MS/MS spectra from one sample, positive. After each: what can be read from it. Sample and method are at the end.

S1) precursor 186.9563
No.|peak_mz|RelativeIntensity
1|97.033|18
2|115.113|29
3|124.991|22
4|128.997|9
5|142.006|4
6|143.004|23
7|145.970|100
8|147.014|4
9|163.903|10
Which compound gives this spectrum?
Reads as inorganic or metal-containing ion. A better scan would help confirm this. Observed at 235 s. CE 35.

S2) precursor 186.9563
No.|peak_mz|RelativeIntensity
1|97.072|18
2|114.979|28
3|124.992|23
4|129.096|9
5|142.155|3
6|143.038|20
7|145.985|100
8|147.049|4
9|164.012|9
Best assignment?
Reads as inorganic or metal-containing ion. A better scan would help confirm this. Observed at 242 s. CE 35.

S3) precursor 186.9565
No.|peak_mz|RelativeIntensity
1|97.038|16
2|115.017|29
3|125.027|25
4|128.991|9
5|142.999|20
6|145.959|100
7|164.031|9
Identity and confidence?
Reads as inorganic or metal-containing ion. A better scan would help confirm this. Observed at 259 s. CE 35.

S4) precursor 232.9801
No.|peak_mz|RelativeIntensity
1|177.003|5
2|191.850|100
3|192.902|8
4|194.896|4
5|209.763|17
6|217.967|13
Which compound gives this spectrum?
Reads as inorganic or metal-containing ion. Observed at 254 s. CE 35.

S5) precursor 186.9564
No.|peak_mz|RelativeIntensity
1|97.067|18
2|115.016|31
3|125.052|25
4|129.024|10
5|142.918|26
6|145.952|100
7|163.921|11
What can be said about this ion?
Reads as inorganic or metal-containing ion. A better scan would help confirm this. Observed at 252 s. CE 35.

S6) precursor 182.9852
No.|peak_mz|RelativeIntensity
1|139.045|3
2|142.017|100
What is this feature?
Reads as inorganic or metal-containing ion. A better scan would help confirm this. Observed at 248 s. CE 35.

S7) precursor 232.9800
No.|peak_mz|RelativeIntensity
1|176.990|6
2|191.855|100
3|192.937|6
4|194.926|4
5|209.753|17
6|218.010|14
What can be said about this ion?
Reads as inorganic or metal-containing ion. Observed at 240 s. CE 35.

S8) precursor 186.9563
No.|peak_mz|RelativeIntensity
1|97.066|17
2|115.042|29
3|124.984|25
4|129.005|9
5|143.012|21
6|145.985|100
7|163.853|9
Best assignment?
Reads as inorganic or metal-containing ion. A better scan would help confirm this. Observed at 245 s. CE 35.

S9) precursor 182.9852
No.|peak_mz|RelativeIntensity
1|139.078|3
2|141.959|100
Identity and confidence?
Reads as inorganic or metal-containing ion. A better scan would help confirm this. Observed at 250 s. CE 35.

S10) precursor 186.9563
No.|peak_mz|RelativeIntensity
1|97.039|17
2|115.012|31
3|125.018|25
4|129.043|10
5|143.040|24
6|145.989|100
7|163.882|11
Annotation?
Reads as inorganic or metal-containing ion. A better scan would help confirm this. Observed at 257 s. CE 35.

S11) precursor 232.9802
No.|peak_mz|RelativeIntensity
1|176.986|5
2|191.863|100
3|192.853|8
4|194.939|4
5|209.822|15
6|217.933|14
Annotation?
Reads as inorganic or metal-containing ion. Observed at 252 s. CE 35.

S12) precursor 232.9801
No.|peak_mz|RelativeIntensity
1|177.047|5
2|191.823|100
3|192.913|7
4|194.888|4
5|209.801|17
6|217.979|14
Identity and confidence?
Reads as inorganic or metal-containing ion. A better scan would help confirm this. Observed at 249 s. CE 35.

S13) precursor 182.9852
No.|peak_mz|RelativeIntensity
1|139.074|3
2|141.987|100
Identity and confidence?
Reads as inorganic or metal-containing ion. A better scan would help confirm this. Observed at 243 s. CE 35.

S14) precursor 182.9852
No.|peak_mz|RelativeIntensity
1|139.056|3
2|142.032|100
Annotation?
Reads as inorganic or metal-containing ion. A better scan would help confirm this. Observed at 255 s. CE 35.

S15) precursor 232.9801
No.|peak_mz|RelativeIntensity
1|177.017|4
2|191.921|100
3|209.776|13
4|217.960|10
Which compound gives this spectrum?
Reads as inorganic or metal-containing ion. A better scan would help confirm this. Observed at 244 s. CE 35.

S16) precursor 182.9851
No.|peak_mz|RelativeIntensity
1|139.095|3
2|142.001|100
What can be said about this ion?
Reads as inorganic or metal-containing ion. A better scan would help confirm this. Observed at 257 s. CE 35.

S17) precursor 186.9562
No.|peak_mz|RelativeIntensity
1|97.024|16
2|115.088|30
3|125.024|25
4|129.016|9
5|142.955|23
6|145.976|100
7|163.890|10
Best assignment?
Reads as inorganic or metal-containing ion. A better scan would help confirm this. Observed at 240 s. CE 35.

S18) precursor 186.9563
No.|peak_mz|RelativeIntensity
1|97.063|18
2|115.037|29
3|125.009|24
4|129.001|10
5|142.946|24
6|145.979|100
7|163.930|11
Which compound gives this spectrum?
Reads as inorganic or metal-containing ion. A better scan would help confirm this. Observed at 250 s. CE 35.

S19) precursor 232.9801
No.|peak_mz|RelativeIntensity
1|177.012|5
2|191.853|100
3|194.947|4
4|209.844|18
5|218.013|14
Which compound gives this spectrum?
Reads as inorganic or metal-containing ion. Observed at 235 s. CE 35.

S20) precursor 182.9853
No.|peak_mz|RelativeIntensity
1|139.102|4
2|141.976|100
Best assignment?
Reads as inorganic or metal-containing ion. A better scan would help confirm this. Observed at 253 s. CE 35.

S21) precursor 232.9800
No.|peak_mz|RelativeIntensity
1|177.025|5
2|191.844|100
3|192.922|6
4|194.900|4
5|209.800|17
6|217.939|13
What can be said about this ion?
Reads as inorganic or metal-containing ion. A better scan would help confirm this. Observed at 256 s. CE 35.

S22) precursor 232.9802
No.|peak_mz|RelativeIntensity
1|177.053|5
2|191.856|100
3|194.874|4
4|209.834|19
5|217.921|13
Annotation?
Reads as inorganic or metal-containing ion. A better scan would help confirm this. Observed at 242 s. CE 35.

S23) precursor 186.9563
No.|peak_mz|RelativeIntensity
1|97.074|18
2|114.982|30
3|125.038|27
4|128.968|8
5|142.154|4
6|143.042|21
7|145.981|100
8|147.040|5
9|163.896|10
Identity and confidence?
Reads as inorganic or metal-containing ion. A better scan would help confirm this. Observed at 237 s. CE 35.

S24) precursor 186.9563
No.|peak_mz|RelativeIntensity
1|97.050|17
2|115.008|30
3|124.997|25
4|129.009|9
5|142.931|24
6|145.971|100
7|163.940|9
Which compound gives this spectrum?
Reads as inorganic or metal-containing ion. A better scan would help confirm this. Observed at 254 s. CE 35.

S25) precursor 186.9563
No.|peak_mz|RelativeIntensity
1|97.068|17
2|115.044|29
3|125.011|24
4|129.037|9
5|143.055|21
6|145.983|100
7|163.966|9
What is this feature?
Reads as inorganic or metal-containing ion. A better scan would help confirm this. Observed at 247 s. CE 35.

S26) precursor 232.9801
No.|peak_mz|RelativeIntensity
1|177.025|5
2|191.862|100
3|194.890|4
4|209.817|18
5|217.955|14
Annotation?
Reads as inorganic or metal-containing ion. Observed at 238 s. CE 35.

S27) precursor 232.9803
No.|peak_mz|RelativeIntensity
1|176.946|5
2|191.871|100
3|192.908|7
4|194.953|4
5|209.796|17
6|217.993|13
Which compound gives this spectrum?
Reads as inorganic or metal-containing ion. Observed at 259 s. CE 35.

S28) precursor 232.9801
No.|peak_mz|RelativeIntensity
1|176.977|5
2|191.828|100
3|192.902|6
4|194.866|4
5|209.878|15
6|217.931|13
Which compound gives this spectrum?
Reads as inorganic or metal-containing ion. A better scan would help confirm this. Observed at 247 s. CE 35.

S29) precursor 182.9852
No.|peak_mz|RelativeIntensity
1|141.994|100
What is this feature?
Reads as inorganic or metal-containing ion. A better scan would help confirm this. Observed at 245 s. CE 35.

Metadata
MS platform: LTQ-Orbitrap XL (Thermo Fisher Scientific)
Sample: a blank or control run
Study: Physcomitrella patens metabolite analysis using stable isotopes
